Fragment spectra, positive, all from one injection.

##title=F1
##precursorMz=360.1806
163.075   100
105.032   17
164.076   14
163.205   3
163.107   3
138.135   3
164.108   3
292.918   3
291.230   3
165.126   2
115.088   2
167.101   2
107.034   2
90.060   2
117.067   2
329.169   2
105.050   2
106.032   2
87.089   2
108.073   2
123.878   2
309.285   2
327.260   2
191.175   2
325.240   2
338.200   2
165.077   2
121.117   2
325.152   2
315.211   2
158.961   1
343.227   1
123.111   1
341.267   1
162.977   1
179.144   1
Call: The ion is C20H26NO5+. A better scan would help confirm this. Estimated probability 0.91. Retention 6.1 min.
Peaks:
- 163.075 C10H11O2+ (C10H15NO3 lost)
- 105.032 C7H5O+

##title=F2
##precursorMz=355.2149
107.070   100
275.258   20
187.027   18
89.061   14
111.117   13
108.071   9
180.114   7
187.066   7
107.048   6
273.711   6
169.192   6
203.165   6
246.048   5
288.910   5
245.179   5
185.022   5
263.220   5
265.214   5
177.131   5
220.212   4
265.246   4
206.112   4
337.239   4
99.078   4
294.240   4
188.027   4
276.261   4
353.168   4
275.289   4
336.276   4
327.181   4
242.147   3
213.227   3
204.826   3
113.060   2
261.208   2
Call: Tentative composition C16H35O6S+. Estimated probability 0.57. Retention 6.1 min.
Peaks:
- 275.258 C16H35O3+ (SO3 lost)
- 263.220 C14H31O4+ (C2H4O2S lost)
- 203.165 C11H23O3+ (C5H12O3S lost)
- 187.027 C4H11O6S+ (C12H24 lost)
- 177.131 C9H21OS+ (C7H14O5 lost)
- 111.117 C8H15+
- 107.070 C4H11O3+
- 107.048 C7H7O+
- 89.061 C4H9O2+
Candidates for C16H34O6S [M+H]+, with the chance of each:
- 2-(2-dodecoxyethoxy)ethyl hydrogen sulfate, CCCCCCCCCCCCOCCOCCOS(=O)(=O)O, p=0.38
- dodecyl 2-(2-hydroxyethoxy)ethyl sulfate, CCCCCCCCCCCCOS(=O)(=O)OCCOCCO, p=0.08
- 4-[2-[2-(2-ethylhexoxy)ethoxy]ethoxy]butane-1-sulfonic acid, CCCCC(CC)COCCOCCOCCCCS(=O)(=O)O, p=0.04
- something else, p=0.50

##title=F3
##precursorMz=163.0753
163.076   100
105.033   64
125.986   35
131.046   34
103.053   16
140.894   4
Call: C10H11O2+; most likely C10H10O2 as [M+H]+. No structure assigned. Retention 6.2 min.

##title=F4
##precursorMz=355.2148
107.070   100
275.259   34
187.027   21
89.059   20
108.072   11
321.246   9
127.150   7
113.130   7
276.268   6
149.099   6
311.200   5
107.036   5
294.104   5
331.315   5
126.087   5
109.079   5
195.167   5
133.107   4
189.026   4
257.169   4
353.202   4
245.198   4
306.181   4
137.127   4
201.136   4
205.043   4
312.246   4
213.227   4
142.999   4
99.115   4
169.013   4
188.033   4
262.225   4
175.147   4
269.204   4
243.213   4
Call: Tentative composition C16H35O6S+. Estimated probability 0.57. Retention 6.2 min.
Peaks:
- 275.259 C16H35O3+ (SO3 lost)
- 187.027 C4H11O6S+ (C12H24 lost)
- 149.099 C7H17OS+
- 107.070 C4H11O3+
- 89.059 C4H9O2+
Candidates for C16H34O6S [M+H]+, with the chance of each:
- 2-(2-dodecoxyethoxy)ethyl hydrogen sulfate, CCCCCCCCCCCCOCCOCCOS(=O)(=O)O, p=0.38
- dodecyl 2-(2-hydroxyethoxy)ethyl sulfate, CCCCCCCCCCCCOS(=O)(=O)OCCOCCO, p=0.11
- something else, p=0.51

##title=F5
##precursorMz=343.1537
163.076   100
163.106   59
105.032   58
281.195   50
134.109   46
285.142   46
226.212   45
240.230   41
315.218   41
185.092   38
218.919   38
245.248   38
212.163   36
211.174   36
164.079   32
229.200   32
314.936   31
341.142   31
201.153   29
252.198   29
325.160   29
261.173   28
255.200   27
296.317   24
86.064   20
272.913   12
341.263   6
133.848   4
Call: Tentative composition C20H23O5+. Much of the strong signal is not assigned to this ion. Retention 6.2 min.

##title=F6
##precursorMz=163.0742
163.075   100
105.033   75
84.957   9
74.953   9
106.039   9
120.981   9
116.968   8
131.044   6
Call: C10H11O2+; most likely C10H10O2 as [M+H]+. No structure assigned. A better scan would help confirm this. Estimated probability 0.88. Retention 6.3 min.
Peaks:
- 163.075 precursor
- 105.033 C7H5O+ (C3H6O lost)
Candidates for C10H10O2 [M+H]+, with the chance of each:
- Benzoylacetone, CC(=O)CC(=O)c1ccccc1, p=0.24
- Allyl benzoate, C=CCOC(=O)c1ccccc1, p=0.15
- 1-(7-methoxycyclohepta-1,3,4,6-tetraen-1-yl)ethanone, COC1=CC=C=CC=C1C(C)=O, p=0.14
- something else, p=0.47

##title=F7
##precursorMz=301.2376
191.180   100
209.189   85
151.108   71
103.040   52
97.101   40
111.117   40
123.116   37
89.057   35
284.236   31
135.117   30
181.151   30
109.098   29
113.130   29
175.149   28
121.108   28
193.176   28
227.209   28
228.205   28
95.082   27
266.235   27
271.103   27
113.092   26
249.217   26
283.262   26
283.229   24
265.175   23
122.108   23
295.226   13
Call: C17H33O4+; most likely C17H32O4 as [M+H]+. No structure assigned. Much of the strong signal is not assigned to this ion. Retention 6.3 min.

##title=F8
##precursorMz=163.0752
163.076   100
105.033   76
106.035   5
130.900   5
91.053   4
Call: C10H11O2+; most likely C10H10O2 as [M+H]+. No structure assigned. Estimated probability 0.79. Retention 6.3 min.
Peaks:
- 163.076 precursor
- 105.033 C7H5O+ (C3H6O lost)
- 91.053 C7H7+ (C3H4O2 lost)
Candidates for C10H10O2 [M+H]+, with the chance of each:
- Benzoylacetone, CC(=O)CC(=O)c1ccccc1, p=0.25
- Allyl benzoate, C=CCOC(=O)c1ccccc1, p=0.18
- 5-ethoxy-2-benzofuran, CCOc1ccc2cocc2c1, p=0.12
- something else, p=0.45

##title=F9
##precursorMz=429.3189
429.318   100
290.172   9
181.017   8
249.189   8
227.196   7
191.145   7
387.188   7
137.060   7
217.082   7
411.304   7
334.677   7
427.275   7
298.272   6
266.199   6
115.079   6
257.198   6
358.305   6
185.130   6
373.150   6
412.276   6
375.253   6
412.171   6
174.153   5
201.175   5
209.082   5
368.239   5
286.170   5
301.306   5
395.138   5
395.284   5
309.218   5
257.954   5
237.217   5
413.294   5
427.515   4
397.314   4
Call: Tentative composition C22H46NaO6+. Another ion of the same compound would help confirm this. Retention 6.4 min.

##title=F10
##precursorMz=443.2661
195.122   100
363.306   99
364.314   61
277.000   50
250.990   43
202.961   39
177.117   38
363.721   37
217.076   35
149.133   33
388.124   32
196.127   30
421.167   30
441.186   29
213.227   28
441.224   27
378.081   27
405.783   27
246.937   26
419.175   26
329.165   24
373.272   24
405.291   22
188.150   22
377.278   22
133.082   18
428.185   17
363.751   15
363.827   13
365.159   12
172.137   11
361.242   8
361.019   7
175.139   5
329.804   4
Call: Tentative composition C20H43O8S+. A better scan would help confirm this. Much of the strong signal is not assigned to this ion. Retention 6.4 min.

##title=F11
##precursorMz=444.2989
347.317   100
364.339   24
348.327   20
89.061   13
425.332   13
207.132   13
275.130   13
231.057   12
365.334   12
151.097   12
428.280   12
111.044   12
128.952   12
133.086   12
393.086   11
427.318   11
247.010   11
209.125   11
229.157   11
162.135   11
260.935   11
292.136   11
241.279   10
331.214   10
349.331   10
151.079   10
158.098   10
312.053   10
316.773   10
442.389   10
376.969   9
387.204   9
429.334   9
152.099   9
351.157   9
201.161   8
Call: [M+NH4]+ of C20H42O7S; a weak lead is 2-[2-(2-tetradecoxyethoxy)ethoxy]ethyl hydrogen sulfate, CCCCCCCCCCCCCCOCCOCCOCCOS(=O)(=O)O or something close to it. Retention 7.1 min.

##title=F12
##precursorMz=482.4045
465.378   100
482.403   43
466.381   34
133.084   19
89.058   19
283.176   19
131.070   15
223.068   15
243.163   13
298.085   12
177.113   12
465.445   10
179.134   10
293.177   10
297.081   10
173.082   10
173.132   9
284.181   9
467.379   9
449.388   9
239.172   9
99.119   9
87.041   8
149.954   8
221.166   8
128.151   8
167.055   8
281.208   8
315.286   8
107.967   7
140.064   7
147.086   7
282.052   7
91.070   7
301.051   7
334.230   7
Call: C25H56NO7+; most likely C25H52O7 as [M+NH4]+. No structure assigned. Class: Organooxygen compounds. A better scan would help confirm this. Estimated probability 0.84. Retention 7.3 min.
Peaks:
- 482.403 precursor
- 465.378 C25H53O7+ (NH3 lost)
- 283.176 C12H27O7+ (C13H29N lost)
- 173.132 C13H17+
- 173.082 C8H13O4+
- 167.055 C5H11O6+
- 131.070 C6H11O3+
Candidates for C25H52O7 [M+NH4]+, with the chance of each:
- CCCCCCCCCCCCCOCCOCCOCCOCCOCCOCCO, p=0.27
- CC(C)CCCCCCCCCCOCCOCCOCCOCCOCCOCCO, p=0.12
- something else, p=0.61

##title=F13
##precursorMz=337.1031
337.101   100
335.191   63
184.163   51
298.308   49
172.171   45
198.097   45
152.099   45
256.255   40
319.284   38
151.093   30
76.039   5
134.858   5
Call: By mass alone: 76.039 C2H6NO2+. Formula: undetermined. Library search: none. Retention 8.5 min.

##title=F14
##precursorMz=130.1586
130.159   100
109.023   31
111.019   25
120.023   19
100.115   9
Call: The ion is C8H20N+. A better scan would help confirm this. Retention 9.1 min.

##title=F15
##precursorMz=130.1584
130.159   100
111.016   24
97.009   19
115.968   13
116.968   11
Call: Tentative composition C8H20N+. A better scan would help confirm this. Retention 9.1 min.

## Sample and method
Organism: Homo sapiens
Instrument: maXis
Run details: method: C18 positive ESI, maXis Q-TOF; time: week 9; clinical group: healthy; treatment: personal products resumed; material: skin swab, Face
Dataset: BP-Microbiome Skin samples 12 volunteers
